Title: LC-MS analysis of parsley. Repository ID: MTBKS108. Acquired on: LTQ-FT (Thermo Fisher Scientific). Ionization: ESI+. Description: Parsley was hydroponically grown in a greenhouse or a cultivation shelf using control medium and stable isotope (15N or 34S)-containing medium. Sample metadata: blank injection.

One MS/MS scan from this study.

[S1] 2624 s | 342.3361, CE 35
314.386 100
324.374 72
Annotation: Tentative composition C21H44NO2+. Some main peaks are unassigned, so the spectrum may be mixed.
